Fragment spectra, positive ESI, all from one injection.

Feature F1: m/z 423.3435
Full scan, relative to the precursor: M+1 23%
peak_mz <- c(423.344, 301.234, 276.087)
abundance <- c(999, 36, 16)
Ion formula probably C24H48NaO4+. This scan alone may not settle the call. tR 257 s. Energy setting: 25.

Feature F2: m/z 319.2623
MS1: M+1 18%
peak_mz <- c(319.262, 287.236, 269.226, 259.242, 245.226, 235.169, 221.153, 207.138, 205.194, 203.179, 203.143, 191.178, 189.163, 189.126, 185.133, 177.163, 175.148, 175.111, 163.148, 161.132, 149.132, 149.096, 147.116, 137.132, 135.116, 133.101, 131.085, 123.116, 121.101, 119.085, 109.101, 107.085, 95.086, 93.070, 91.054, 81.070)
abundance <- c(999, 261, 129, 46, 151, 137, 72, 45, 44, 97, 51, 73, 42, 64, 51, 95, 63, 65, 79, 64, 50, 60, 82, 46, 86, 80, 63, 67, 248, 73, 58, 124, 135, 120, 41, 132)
A weak lead: FA 20:4 methyl ester, C21H34O2, [M+H]+. Estimated probability 0.54. tR 253 s. Energy setting: 25.
Peak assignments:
  319.262 = C21H35O2+ (precursor)
  269.226 = C20H29+ loss of CH6O2
  259.242 = C19H31+ loss of C2H4O2
  245.226 = C18H29+ loss of C3H6O2
  235.169 = C15H23O2+ loss of C6H12
  221.153 = C14H21O2+ loss of C7H14
  207.138 = C13H19O2+ loss of C8H16
  203.143 = C14H19O+ loss of C7H16O
  177.163 = C13H21+ loss of C8H14O2
  175.148 = C13H19+ loss of C8H16O2
  175.111 = C12H15O+ loss of C9H20O
  163.148 = C12H19+ loss of C9H16O2
  161.132 = C12H17+ loss of C9H18O2
  149.132 = C11H17+ loss of C10H18O2
  149.096 = C10H13O+ loss of C11H22O
  147.116 = C11H15+ loss of C10H20O2
  137.132 = C10H17+ loss of C11H18O2
  135.116 = C10H15+ loss of C11H20O2
  133.101 = C10H13+ loss of C11H22O2
  131.085 = C10H11+ loss of C11H24O2
  123.116 = C9H15+ loss of C12H20O2
  121.101 = C9H13+ loss of C12H22O2
  119.085 = C9H11+
  109.101 = C8H13+
  107.085 = C8H11+
  95.086 = C7H11+
  93.070 = C7H9+
  91.054 = C7H7+
  81.070 = C6H9+

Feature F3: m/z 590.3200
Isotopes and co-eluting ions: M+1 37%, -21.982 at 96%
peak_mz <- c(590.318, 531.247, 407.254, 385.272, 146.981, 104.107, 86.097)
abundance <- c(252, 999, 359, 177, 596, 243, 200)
A weak lead: LPC 22:6, C30H50NO7P, [M+Na]+. Estimated probability 0.62. tR 251 s. Energy setting: 25.
Peak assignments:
  590.318 = C30H50NNaO7P+ (precursor)
  531.247 = C27H41NaO7P+ loss of C3H9N
  407.254 = C18H41NaO6P+ loss of C12H9NO
  146.981 = C2H5NaO4P+
  104.107 = C5H14NO+
  86.097 = C5H12N+

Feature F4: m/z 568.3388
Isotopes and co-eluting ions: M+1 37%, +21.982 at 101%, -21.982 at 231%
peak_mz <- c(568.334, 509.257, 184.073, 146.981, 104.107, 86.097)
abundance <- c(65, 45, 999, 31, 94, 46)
Likely the lipid LPC 22:6 (C30H50NO7P, [M+H]+). Estimated probability 0.84. tR 255 s. Energy setting: 25.
Peak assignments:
  568.334 = C30H51NO7P+ (precursor)
  184.073 = C5H15NO4P+
  104.107 = C5H14NO+
  86.097 = C5H12N+

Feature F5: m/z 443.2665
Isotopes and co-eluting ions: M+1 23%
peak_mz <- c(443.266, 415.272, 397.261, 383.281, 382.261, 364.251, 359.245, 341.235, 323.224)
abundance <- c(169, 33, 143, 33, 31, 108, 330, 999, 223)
Tentative formulas, best first: C23H40ClN2O4+ 0.11. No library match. tR 251 s. Energy setting: 25.

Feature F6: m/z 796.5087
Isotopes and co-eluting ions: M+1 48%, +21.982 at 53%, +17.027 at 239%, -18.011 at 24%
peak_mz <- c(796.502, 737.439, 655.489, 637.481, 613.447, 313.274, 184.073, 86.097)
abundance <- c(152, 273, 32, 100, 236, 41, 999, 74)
Likely the lipid PS 37:5 (C43H74NO10P, [M+H]+). Estimated probability 0.77. tR 253 s. Energy setting: 25.
Peak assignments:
  737.439 = C40H66O10P+ loss of C3H9N
  313.274 = C19H37O3+
  184.073 = C5H15NO4P+
  86.097 = C5H12N+

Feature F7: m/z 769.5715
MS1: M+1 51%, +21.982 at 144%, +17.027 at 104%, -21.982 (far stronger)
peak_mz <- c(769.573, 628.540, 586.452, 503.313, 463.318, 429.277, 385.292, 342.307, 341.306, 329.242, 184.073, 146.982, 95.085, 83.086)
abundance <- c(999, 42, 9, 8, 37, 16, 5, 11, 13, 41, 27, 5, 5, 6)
Fragments with one fitting formula: 95.085 C7H11+, 83.086 C6H11+. Formula: undetermined. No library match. tR 252 s. Energy setting: 25.

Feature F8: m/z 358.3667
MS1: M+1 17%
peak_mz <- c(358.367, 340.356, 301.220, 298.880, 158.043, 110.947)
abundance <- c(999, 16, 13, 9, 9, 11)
Ion formula probably C22H48NO2+. tR 253 s. Energy setting: 25.

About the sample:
Organism or sample type: Mus musculus
Mass spectrometer: Thermo Q Exactive Plus Orbitrap
Genotype: wild type
Method: positive mode, reversed phase C18
Material: liver
Treatment: 24 h fasting, no NAC
This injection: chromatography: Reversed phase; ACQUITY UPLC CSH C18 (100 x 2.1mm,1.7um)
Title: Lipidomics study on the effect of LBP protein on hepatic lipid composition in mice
